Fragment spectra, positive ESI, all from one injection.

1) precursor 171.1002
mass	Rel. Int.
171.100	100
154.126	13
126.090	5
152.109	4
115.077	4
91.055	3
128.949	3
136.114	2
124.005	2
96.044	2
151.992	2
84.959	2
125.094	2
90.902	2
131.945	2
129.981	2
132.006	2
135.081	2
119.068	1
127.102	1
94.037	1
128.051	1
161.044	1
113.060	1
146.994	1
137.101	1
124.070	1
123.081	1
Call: Mass differences fit CH2O2 to 125.094. Fragments with one fitting formula: 115.077 C6H11O2+. It comes off at 1.8 min.

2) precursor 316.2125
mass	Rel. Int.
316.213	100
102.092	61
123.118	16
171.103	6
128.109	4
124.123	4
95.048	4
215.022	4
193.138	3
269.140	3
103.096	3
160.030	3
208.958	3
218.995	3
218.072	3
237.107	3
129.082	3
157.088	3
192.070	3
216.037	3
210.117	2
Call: Ion C16H30NO5+, likely [M+H]+ of C16H29NO5; structure open. This scan alone may not settle the call. (p = 0.75). It comes off at 1.8 min.
Fragment ions: m/z 316.213 C16H30NO5+ precursor; m/z 171.103 C9H15O3+; m/z 157.088 C8H13O3+; m/z 123.118 C9H15+; m/z 102.092 C5H12NO+; m/z 95.048 C6H7O+
Ranked candidates for C16H29NO5 [M+H]+: COC(=O)CCC(=O)OCCN1C(C)(C)CC(O)CC1(C)C: 28%; something else: 72%

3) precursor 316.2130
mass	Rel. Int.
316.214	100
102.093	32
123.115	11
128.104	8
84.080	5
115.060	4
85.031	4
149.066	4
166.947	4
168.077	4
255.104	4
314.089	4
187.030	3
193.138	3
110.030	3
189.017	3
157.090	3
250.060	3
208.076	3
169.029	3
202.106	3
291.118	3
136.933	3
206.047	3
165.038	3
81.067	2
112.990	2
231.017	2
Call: Best ion formula, uncertain: C16H30NO5+. This scan alone may not settle the call. It comes off at 1.9 min.

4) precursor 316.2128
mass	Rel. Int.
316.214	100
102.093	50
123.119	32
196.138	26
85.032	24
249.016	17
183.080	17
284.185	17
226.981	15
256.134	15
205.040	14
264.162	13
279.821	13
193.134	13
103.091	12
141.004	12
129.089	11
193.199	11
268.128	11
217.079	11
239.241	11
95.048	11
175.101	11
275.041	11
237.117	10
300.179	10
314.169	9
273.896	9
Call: Best ion formula, uncertain: C16H30NO5+. This scan alone may not settle the call. Some main peaks are unassigned, so the spectrum may be mixed. It comes off at 1.9 min.

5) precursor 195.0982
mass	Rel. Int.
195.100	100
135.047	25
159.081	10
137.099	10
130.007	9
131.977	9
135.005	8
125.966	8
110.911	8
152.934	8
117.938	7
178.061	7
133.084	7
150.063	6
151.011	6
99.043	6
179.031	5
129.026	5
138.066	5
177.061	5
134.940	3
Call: Best ion formula, uncertain: C9H16NaO3+. This scan alone may not settle the call. It comes off at 1.9 min.

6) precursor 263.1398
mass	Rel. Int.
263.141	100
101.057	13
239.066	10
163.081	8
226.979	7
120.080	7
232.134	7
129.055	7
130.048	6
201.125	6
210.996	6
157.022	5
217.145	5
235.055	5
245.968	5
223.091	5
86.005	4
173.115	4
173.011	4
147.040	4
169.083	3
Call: Best ion formula, uncertain: C14H19N2O3+. This scan alone may not settle the call. It comes off at 1.9 min.

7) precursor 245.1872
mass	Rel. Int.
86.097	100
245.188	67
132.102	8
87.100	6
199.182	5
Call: [M+H]+ of C12H24N2O3; a weak lead is H-Leu-Ile-OH, CCC(C)C(NC(=O)C(N)CC(C)C)C(=O)O or something close to it. Likely class: Carboxylic acids and derivatives. (p = 0.52). It comes off at 2.0 min.
Fragment ions: m/z 245.188 C12H25N2O3+ precursor; m/z 199.182 C11H23N2O+; m/z 132.102 C6H14NO2+; m/z 86.097 C5H12N+
Ranked candidates for C12H24N2O3 [M+H]+: Isoleucylisoleucine, CCC(C)C(N)C(=O)NC(C(=O)O)C(C)CC: 6%; Leucylleucine, CC(C)CC(N)C(=O)NC(CC(C)C)C(=O)O: 5%; H-Leu-Ile-OH, CCC(C)C(NC(=O)C(N)CC(C)C)C(=O)O: 5%; H-Ile-Leu-OH, CCC(C)C(N)C(=O)NC(CC(C)C)C(=O)O: 4%; something else: 80%

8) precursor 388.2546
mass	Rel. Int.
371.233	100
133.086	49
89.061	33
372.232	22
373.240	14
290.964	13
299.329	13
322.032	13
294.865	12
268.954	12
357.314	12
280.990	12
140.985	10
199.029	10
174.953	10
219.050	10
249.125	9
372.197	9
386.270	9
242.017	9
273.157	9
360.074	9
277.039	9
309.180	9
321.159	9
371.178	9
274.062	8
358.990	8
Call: The ion is C16H38NO9+. This scan alone may not settle the call. It comes off at 2.0 min.

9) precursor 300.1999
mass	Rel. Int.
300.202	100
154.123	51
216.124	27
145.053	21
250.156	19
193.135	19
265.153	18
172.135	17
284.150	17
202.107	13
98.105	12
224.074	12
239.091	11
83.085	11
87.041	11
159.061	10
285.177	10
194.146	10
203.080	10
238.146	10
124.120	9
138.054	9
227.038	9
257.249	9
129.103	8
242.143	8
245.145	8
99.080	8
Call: Fragments with one fitting formula: 172.135 C9H18NO2+, 129.103 C6H13N2O+, 83.085 C6H11+. It comes off at 2.0 min.

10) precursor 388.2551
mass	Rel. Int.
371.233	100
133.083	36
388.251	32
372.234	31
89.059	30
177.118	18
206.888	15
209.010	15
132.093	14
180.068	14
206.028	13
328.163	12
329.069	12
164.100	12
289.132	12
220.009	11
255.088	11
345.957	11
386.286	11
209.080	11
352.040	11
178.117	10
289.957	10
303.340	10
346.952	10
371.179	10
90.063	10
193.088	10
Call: Best ion formula, uncertain: C16H38NO9+. It comes off at 2.0 min.

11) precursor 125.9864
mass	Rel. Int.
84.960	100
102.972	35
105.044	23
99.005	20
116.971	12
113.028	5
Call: Probably not a sample metabolite as such: calcium adduct ion, CaC3H4NO2+. This scan alone may not settle the call. (p = 0.80). It comes off at 2.1 min.

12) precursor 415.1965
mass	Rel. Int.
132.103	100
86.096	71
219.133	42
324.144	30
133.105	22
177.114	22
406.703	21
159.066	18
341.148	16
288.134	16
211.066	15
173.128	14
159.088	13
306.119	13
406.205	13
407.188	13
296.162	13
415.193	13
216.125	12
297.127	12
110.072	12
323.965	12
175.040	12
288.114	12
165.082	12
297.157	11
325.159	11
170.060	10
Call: Fragments with one fitting formula: 132.103 C6H14NO2+, 86.096 C5H12N+. Commonly read as 86.096 (leucine or isoleucine immonium), though other structures fit. It comes off at 2.1 min.

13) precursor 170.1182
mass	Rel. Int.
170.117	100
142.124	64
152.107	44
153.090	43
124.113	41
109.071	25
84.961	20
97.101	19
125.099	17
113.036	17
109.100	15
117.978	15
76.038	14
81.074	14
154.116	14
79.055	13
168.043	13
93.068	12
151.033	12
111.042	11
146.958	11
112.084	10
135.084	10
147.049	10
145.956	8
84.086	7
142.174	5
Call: Ion C9H16NO2+, likely [M+H]+ of C9H15NO2; structure open. It comes off at 2.1 min.

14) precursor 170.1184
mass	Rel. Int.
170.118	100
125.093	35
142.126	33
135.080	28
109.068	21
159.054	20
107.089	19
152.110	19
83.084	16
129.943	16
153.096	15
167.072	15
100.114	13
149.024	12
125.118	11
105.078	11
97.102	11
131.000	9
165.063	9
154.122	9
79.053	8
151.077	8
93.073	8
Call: The ion is C9H16NO2+. It comes off at 2.1 min.

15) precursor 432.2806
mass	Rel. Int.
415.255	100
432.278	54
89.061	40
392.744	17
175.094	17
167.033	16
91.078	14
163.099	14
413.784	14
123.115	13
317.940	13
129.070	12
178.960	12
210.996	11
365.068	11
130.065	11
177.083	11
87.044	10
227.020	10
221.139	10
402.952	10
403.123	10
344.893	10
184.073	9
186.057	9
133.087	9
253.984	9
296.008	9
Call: [M+NH4]+ of C18H38O10, probably Nonaethylene glycol, OCCOCCOCCOCCOCCOCCOCCOCCOCCO. This scan alone may not settle the call. (p = 0.80). It comes off at 2.2 min.
Fragment ions: m/z 432.278 C18H42NO10+ precursor; m/z 415.255 C18H39O10+; m/z 221.139 C10H21O5+ (piece *CCOCCOCCOCCOCCO); m/z 167.033 C8H7O4+; m/z 133.087 C6H13O3+ (piece *CCOCCOCCO); m/z 129.070 C10H9+; m/z 89.061 C4H9O2+ (piece *CCOCCO); m/z 87.044 C4H7O2+
Ranked candidates for C18H38O10 [M+NH4]+: Nonaethylene glycol, OCCOCCOCCOCCOCCOCCOCCOCCOCCO: 80%; something else: 20%

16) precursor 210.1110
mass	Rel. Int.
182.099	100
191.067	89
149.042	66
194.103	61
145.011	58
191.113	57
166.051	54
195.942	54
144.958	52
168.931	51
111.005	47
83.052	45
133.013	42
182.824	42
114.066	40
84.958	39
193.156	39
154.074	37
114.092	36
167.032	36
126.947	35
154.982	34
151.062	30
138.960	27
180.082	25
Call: Best ion formula, uncertain: C9H17NNaO3+. This scan alone may not settle the call. Some main peaks are unassigned, so the spectrum may be mixed. It comes off at 2.2 min.

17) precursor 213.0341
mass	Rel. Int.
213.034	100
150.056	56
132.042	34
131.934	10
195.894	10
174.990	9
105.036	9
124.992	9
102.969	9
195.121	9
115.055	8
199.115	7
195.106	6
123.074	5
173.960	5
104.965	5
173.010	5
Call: [M+H]+ of C8H8N2O3S; best candidate, uncertain: Zonisamide, NS(=O)(=O)Cc1noc2ccccc12. It comes off at 2.2 min.

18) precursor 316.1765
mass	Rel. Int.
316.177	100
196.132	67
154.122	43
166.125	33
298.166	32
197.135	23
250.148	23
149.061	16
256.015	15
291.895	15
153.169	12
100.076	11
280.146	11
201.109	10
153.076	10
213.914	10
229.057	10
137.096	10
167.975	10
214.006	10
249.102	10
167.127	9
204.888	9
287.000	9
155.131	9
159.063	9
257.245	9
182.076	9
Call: Best ion formula, uncertain: C15H26NO6+. This ion alone may not settle the call. It comes off at 2.2 min.

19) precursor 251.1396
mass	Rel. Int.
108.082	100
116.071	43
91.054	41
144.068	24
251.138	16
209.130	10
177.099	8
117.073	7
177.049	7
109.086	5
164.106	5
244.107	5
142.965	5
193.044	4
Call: [M+H]+ of C13H18N2O3; best candidate, uncertain: Lacosamide, COCC(NC(C)=O)C(=O)NCc1ccccc1. This scan alone may not settle the call. (p = 0.52). It comes off at 2.4 min.
Fragment ions: m/z 251.138 C13H19N2O3+ precursor; m/z 209.130 C11H17N2O2+; m/z 116.071 C5H10NO2+; m/z 108.082 C7H10N+; m/z 91.054 C7H7+
Ranked candidates for C13H18N2O3 [M+H]+: Lacosamide, COCC(NC(C)=O)C(=O)NCc1ccccc1: 52%; something else: 48%

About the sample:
Source: Homo sapiens
MS platform: maXis 4G
Preparation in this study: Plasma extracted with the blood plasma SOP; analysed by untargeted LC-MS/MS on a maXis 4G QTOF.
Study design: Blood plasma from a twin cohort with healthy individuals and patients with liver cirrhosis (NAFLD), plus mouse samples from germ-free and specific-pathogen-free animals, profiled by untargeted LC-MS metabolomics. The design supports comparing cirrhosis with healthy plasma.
Material: blood plasma
Clinical group: liver cirrhosis
Dataset: Nobel twin study blood plasma
Keywords: blood, serum, twins, NAFLD, Cirrhosis
MassIVE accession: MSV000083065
